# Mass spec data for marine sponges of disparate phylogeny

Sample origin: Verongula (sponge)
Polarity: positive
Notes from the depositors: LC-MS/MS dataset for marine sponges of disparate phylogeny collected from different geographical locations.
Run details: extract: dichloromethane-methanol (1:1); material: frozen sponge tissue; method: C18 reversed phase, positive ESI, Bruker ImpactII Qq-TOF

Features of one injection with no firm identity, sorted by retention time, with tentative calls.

{"title": 1, "parent_mz": 548.3011, "rt_seconds": 886, "mz": [111.0441,119.0854,120.0888,133.0647,135.0801,263.1268,397.2009,411.1800,531.2735,532.2763], "abundance": [0.03,1.00,0.09,0.14,0.05,0.10,0.08,0.04,0.25,0.09], "ann": ["","C9H11+","","C9H9O+","C9H11O+","C15H19O4+","C24H29O5+","","C33H39O6+",""]}
Call: Ion C33H42NO6+, likely [M+NH4]+ of C33H38O6; structure open. This scan alone may not settle the call. Estimated probability 0.84.

{"title": 2, "parent_mz": 669.3325, "rt_seconds": 891, "mz": [83.0494,138.0659,140.0382,181.0260,189.0317,227.0473,245.0943,283.1101,313.1206,369.1828,370.1871,557.2064,613.2702,669.3326], "abundance": [0.17,0.04,0.06,0.59,0.10,0.09,0.12,0.11,0.31,0.50,0.09,0.09,0.07,1.00], "ann": ["C5H7O+","","","C5H10O5P+","C7H10O4P+","C10H12O4P+","C11H18O4P+","C14H20O4P+","C15H22O5P+","C19H30O5P+","","C26H39O9P2+","C30H47O9P2+","precursor"]}
Call: Ion formula probably C34H55O9P2+. Estimated probability 0.57.

{"title": 3, "parent_mz": 686.3594, "rt_seconds": 892, "mz": [181.0265,245.0934,283.1098,313.1203,316.8816,318.8791,339.2865,367.2836,369.1834,370.1865,557.2089,613.2697,669.3322,670.3356], "abundance": [0.30,0.09,0.10,0.29,0.10,0.16,0.21,0.11,0.58,0.14,0.13,0.14,1.00,0.32], "ann": ["C5H10O5P+","C11H18O4P+","C14H20O4P+","C15H22O5P+","","","","C22H39O4+","","","","C30H47O9P2+","C34H55O9P2+",""]}
Call: Ion C34H58NO9P2+, likely [M+NH4]+ of C34H54O9P2; structure open. Estimated probability 0.77.

{"title": 4, "parent_mz": 637.3055, "rt_seconds": 899, "mz": [83.0495,147.1167,239.0467,295.1093,337.0238,338.0273,393.0865,394.0901,469.1181,525.1805,526.1840,581.2431,582.2468,637.3059], "abundance": [0.03,0.14,0.07,0.03,0.49,0.06,0.42,0.07,0.08,0.21,0.06,0.32,0.10,1.00], "ann": ["C5H7O+","C11H15+","C11H12O4P+","C15H20O4P+","C11H15O8P2+","","C15H23O8P2+","","C21H27O8P2+","C25H35O8P2+","","C29H43O8P2+","","precursor"]}
Call: Ion formula probably C33H51O8P2+. Estimated probability 0.58.
Possible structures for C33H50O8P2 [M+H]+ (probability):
CC(C)(C)c1ccc(OP2(=O)OCC3(CO2)COP(=O)(Oc2ccc(C(C)(C)C)cc2C(C)(C)C)OC3)c(C(C)(C)C)c1: 47%
none of these: 53%

{"title": 5, "parent_mz": 654.3324, "rt_seconds": 905, "mz": [147.1162,239.0467,337.0234,393.0871,394.0897,469.1205,525.1813,526.1843,581.2440,582.2466,637.3067,638.3093,639.3118], "abundance": [0.07,0.04,0.23,0.28,0.05,0.04,0.25,0.07,0.46,0.13,1.00,0.35,0.08], "ann": ["C11H15+","C11H12O4P+","C11H15O8P2+","C15H23O8P2+","","","C25H35O8P2+","","C29H43O8P2+","","C33H51O8P2+","",""]}
Call: Ion formula probably C33H54NO8P2+. This spectrum alone may not be enough to confirm it. Estimated probability 0.65.
Possible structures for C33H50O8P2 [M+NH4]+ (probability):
CC(C)(C)c1ccc(OP2(=O)OCC3(CO2)COP(=O)(Oc2ccc(C(C)(C)C)cc2C(C)(C)C)OC3)c(C(C)(C)C)c1: 34%
none of these: 66%

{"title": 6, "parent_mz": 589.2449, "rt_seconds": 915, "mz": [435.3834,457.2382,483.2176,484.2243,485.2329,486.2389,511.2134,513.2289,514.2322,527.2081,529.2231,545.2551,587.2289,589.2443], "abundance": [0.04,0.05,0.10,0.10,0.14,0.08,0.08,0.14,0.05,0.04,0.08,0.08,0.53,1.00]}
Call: Ion formula probably C35H33N4O5+.

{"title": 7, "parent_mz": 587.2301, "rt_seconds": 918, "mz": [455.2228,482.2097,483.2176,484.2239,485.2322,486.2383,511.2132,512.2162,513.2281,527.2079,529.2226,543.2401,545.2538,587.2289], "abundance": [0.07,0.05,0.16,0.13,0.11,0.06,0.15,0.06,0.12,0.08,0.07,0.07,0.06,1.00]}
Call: Losses from the precursor: CO2 to 543.2401, C2H4O2 to 527.2079, C2H2O3 to 513.2281.

{"title": 8, "parent_mz": 335.2590, "rt_seconds": 929, "mz": [81.0702,95.0864,109.0646,121.1011,123.0802,151.1116,152.1151,179.1427,197.9667,199.9652,276.8859,278.8838,333.2785,335.2579], "abundance": [0.06,0.09,0.08,0.06,0.12,0.54,0.05,0.11,0.10,0.07,0.06,0.11,0.17,1.00], "ann": ["C6H9+","C7H11+","C7H9O+","C9H13+","C8H11O+","C10H15O+","","C12H19O+","","","","","","precursor"]}
Call: Ion formula probably C21H35O3+. Estimated probability 0.54.

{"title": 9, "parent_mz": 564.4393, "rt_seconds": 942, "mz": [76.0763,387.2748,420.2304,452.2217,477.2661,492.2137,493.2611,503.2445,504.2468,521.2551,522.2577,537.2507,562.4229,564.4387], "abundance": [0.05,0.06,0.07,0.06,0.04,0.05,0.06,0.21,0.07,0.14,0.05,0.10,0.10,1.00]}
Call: Ion formula probably C30H63NO6P+. This scan alone may not settle the call.

{"title": 10, "parent_mz": 562.4236, "rt_seconds": 945, "mz": [76.0761,138.0306,156.0420,212.0676,390.4105,391.4135,408.4217,503.2436,546.4265,562.4222], "abundance": [0.03,0.01,0.03,0.02,0.05,0.01,0.01,0.01,0.01,1.00], "ann": ["C3H10NO+","C3H9NO3P+","C3H11NO4P+","C6H15NO5P+","C27H52N+","","","","","precursor"]}
Call: A weak lead: LPE O-25:2, C30H60NO6P, [M+H]+. Estimated probability 0.66.

{"title": 11, "parent_mz": 336.3265, "rt_seconds": 952, "mz": [69.0703,81.0699,83.0857,93.0699,95.0856,97.1011,100.0755,109.1012,121.1008,123.1166,301.2891,319.2989,320.3025,336.3252], "abundance": [0.13,0.29,0.23,0.12,0.46,0.23,0.11,0.26,0.12,0.16,0.26,1.00,0.22,0.96], "ann": ["C5H9+","C6H9+","C6H11+","C7H9+","C7H11+","C7H13+","C5H10NO+","C8H13+","C9H13+","C9H15+","C22H37+","C22H39O+","","precursor"]}
Call: A weak lead: FA 22:2 amide, C22H41NO, [M+H]+. Estimated probability 0.71.

{"title": 12, "parent_mz": 365.3208, "rt_seconds": 964, "mz": [81.0705,95.0858,109.1012,123.1169,142.0778,157.1010,158.1045,159.1167,160.1202,171.1165,197.1315,211.1477,363.3043,365.3201], "abundance": [0.03,0.13,0.05,0.02,0.05,0.56,0.07,0.21,0.02,0.02,0.03,0.02,0.04,1.00], "ann": ["C6H9+","C7H11+","C8H13+","","","C12H13+","","C12H15+","","","C15H17+","","","precursor"]}
Call: Ion formula probably C27H41+. Estimated probability 0.82.

{"title": 13, "parent_mz": 395.3313, "rt_seconds": 966, "mz": [69.0706,83.0861,125.1323,157.1010,199.1480,211.1479,251.1791,253.1950,269.1892,271.2054,311.2364,377.3197,378.3232,395.3307], "abundance": [0.30,0.21,0.48,0.11,0.10,0.15,0.18,0.15,0.16,0.12,0.16,0.24,0.10,1.00], "ann": ["C5H9+","C6H11+","C9H17+","C12H13+","C15H19+","C16H19+","C19H23+","C19H25+","C19H25O+","C19H27O+","C22H31O+","C28H41+","","precursor"]}
Call: Ion C28H43O+, likely [M+H]+ of C28H42O; structure open. Likely class: Steroids and steroid derivatives. Estimated probability 0.73.
Possible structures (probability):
CC(C)C(C)C=CC(C)C1CC=C2C3=C(CCC21C)C1(C)CCC(O)CC1=CC3 as [M+H]+: 34%
Cerevisterol, CC(C)C(C)C=CC(C)C1CCC2C3=CC(O)C4(O)CC(O)CCC4(C)C3CCC21C as [M+H-2H2O]+: 14%
none of these: 52%

{"title": 14, "parent_mz": 616.4351, "rt_seconds": 967, "mz": [81.0704,89.0606,95.0857,104.1074,109.1016,119.0862,121.1018,129.0547,133.0860,444.4209,475.4143,476.4180,609.4186,616.4333], "abundance": [0.08,0.08,0.11,0.08,0.09,0.06,0.06,0.19,0.09,0.13,1.00,0.33,0.06,0.26], "ann": ["C6H9+","","C7H11+","C5H14NO+","C8H13+","C9H11+","C9H13+","C6H9O3+","","C30H54NO+","C31H55O3+","","","precursor"]}
Call: A weak lead: LPE 28:3, C33H62NO7P, [M+H]+. Estimated probability 0.52.

{"title": 15, "parent_mz": 632.4658, "rt_seconds": 970, "mz": [86.0973,104.1073,124.9995,184.0732,185.0767,632.4659], "abundance": [0.07,0.45,0.08,1.00,0.06,0.62], "ann": ["C5H12N+","C5H14NO+","C2H6O4P+","C5H15NO4P+","","precursor"]}
Call: Probably LPC 26:2, C34H66NO7P, as [M+H]+. Estimated probability 0.70.

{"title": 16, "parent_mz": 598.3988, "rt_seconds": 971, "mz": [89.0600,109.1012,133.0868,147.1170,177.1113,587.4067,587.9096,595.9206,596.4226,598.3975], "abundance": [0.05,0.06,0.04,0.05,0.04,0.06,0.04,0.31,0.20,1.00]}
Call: By mass alone: 147.1170 C11H15+, 109.1012 C8H13+, 89.0600 C4H9O2+. Commonly read as 89.0600 (polyethylene glycol unit), though other structures fit.

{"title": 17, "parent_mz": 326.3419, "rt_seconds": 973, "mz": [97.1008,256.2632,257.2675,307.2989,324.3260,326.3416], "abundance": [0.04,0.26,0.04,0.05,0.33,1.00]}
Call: Ion C21H44NO+, likely [M+H]+ of C21H43NO; structure open.

{"title": 18, "parent_mz": 391.3367, "rt_seconds": 976, "mz": [81.0703,83.0863,95.0861,107.0855,109.1013,123.1161,142.0775,155.0854,157.1009,158.1049,159.1167,171.1165,389.3203,391.3354], "abundance": [0.04,0.03,0.07,0.04,0.04,0.04,0.05,0.04,0.56,0.05,0.15,0.03,0.04,1.00], "ann": ["C6H9+","C6H11+","C7H11+","C8H11+","C8H13+","C9H15+","","C12H11+","C12H13+","","C12H15+","C13H15+","","precursor"]}
Call: Ion formula probably C29H43+. This ion alone may not settle the call. Estimated probability 0.53.

{"title": 19, "parent_mz": 363.2901, "rt_seconds": 998, "mz": [81.0702,93.0700,95.0859,107.0860,109.0646,109.1015,123.0803,124.0836,135.0804,137.0966,179.1423,180.1465,307.2259,363.2888], "abundance": [0.04,0.03,0.05,0.03,0.05,0.03,0.39,0.04,0.03,0.03,0.28,0.03,0.05,1.00], "ann": ["C6H9+","C7H9+","C7H11+","C8H11+","C7H9O+","C8H13+","C8H11O+","","C9H11O+","C9H13O+","C12H19O+","","C19H31O3+","precursor"]}
Call: Tentatively methyl 11-(3,4-dimethyl-5-pentylfuran-2-yl)undec-10-enoate, CCCCCc1oc(C=CCCCCCCCCC(=O)OC)c(C)c1C or a related isomer (C23H38O3, [M+H]+). Likely class: Fatty Acyls. Estimated probability 0.52.
Possible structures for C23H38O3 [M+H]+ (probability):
methyl 11-(3,4-dimethyl-5-pentylfuran-2-yl)undec-10-enoate, CCCCCc1oc(C=CCCCCCCCCC(=O)OC)c(C)c1C: 45%
none of these: 55%

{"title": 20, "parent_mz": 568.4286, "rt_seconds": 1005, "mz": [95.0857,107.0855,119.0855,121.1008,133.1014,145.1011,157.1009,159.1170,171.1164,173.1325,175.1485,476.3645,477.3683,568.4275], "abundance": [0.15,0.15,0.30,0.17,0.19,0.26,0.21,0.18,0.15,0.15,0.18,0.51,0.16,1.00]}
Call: By mass alone: 173.1325 C13H17+, 171.1164 C13H15+, 159.1170 C12H15+, 157.1009 C12H13+, 145.1011 C11H13+, 133.1014 C10H13+, 121.1008 C9H13+, 119.0855 C9H11+, 107.0855 C8H11+, 95.0857 C7H11+. Candidate ion formulas, none certain: C36H59NO2P+ 0.12.

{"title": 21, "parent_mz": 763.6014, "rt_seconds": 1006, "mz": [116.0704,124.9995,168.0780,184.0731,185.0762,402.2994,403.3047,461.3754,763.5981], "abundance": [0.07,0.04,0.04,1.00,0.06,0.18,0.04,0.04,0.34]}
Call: Probably PC 34:0, C42H84NO8P, as [M+H]+. What was isolated is the M+1 isotope of that ion. Estimated probability 0.77.

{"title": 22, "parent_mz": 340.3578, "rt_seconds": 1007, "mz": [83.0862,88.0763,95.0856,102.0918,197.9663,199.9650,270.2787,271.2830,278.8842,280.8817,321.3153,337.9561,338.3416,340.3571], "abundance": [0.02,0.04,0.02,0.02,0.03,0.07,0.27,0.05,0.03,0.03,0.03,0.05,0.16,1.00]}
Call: Ion C22H46NO+, likely [M+H]+ of C22H45NO; structure open.

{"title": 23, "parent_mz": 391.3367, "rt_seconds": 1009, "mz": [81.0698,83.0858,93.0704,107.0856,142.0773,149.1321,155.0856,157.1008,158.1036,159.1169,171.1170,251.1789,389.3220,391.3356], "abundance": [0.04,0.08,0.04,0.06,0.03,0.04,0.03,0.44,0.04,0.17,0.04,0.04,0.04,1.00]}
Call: Candidate ion formulas, none certain: C29H43+ 0.79. Assuming C29H43+: fragments: 251.1789 C19H23+, 171.1170 C13H15+, 159.1169 C12H15+, 157.1008 C12H13+, 155.0856 C12H11+, 149.1321 C11H17+, 107.0856 C8H11+, 93.0704 C7H9+, 83.0858 C6H11+, 81.0698 C6H9+.

{"title": 24, "parent_mz": 885.3692, "rt_seconds": 1015, "mz": [91.0543,119.0853,120.0886,377.0544,455.1018,495.1325,571.1639,649.2102,650.2141,689.2422,690.2447,767.2883,807.3204,885.3652], "abundance": [0.16,1.00,0.10,0.10,0.06,0.07,0.06,0.12,0.04,0.14,0.06,0.08,0.06,0.59], "ann": ["C7H7+","C9H11+","","C14H19O8P2+","C20H25O8P2+","C23H29O8P2+","C29H33O8P2+","C35H39O8P2+","","C38H43O8P2+","","C44H49O8P2+","C47H53O8P2+","precursor"]}
Call: Tentatively CC(C)(c1ccccc1)c1ccc(OP2(=O)OCC3(CO2)COP(=O)(Oc2ccc(C(C)(C)c4ccccc4)cc2C(C)(C)c2ccccc2)OC3)c(C(C)(C)c2ccccc2)c1 (C53H58O8P2, [M+H]+). This scan alone may not settle the call. Estimated probability 0.52.
Possible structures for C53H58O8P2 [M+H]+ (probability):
CC(C)(c1ccccc1)c1ccc(OP2(=O)OCC3(CO2)COP(=O)(Oc2ccc(C(C)(C)c4ccccc4)cc2C(C)(C)c2ccccc2)OC3)c(C(C)(C)c2ccccc2)c1: 52%
none of these: 48%

{"title": 25, "parent_mz": 393.3520, "rt_seconds": 1029, "mz": [81.0701,95.0857,109.1011,123.1170,142.0777,149.0231,157.1010,158.1046,159.1167,171.1168,197.1312,211.1478,391.3368,393.3516], "abundance": [0.04,0.15,0.06,0.04,0.04,0.10,0.61,0.07,0.23,0.03,0.03,0.04,0.03,1.00], "ann": ["C6H9+","C7H11+","C8H13+","C9H15+","","","C12H13+","","C12H15+","C13H15+","","C16H19+","","precursor"]}
Call: Ion formula probably C29H45+. This ion alone may not settle the call. Estimated probability 0.77.

{"title": 26, "parent_mz": 645.4703, "rt_seconds": 1037, "mz": [81.0706,83.0857,95.0860,97.1015,109.1016,119.0857,121.1014,129.0549,133.1013,472.4525,503.4464,504.4497,505.4542,645.4689], "abundance": [0.07,0.05,0.09,0.05,0.07,0.04,0.07,0.15,0.04,0.05,1.00,0.38,0.07,0.15], "ann": ["C6H9+","C6H11+","C7H11+","C7H13+","C8H13+","C9H11+","C9H13+","C6H9O3+","C10H13+","","C33H59O3+","","","precursor"]}
Call: Ion formula probably C37H66NaO7+. Estimated probability 0.52.

{"title": 27, "parent_mz": 338.3422, "rt_seconds": 1043, "mz": [81.0707,83.0861,95.0861,97.1018,114.0916,197.9677,199.9658,276.8865,278.8842,280.8827,303.3060,321.3154,335.9602,338.3421], "abundance": [0.05,0.10,0.06,0.08,0.05,0.20,0.22,0.07,0.19,0.09,0.07,0.18,0.08,1.00], "ann": ["C6H9+","C6H11+","C7H11+","C7H13+","C6H12NO+","","","","","","","C22H41O+","","precursor"]}
Call: Ion formula C22H44NO+; adduct and structure open. Estimated probability 0.96.

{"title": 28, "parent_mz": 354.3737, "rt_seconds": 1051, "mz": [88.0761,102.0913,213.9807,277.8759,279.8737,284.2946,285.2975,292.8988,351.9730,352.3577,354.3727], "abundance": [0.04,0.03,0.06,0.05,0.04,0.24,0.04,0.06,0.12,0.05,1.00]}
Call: Ion C23H48NO+, likely [M+H]+ of C23H47NO; structure open.

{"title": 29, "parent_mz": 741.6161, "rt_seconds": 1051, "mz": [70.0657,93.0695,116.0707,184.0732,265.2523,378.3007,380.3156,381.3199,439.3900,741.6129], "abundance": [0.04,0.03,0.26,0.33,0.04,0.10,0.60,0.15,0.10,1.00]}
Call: By mass alone: 116.0707 C5H10NO2+, 93.0695 C7H9+, 70.0657 C4H8N+.
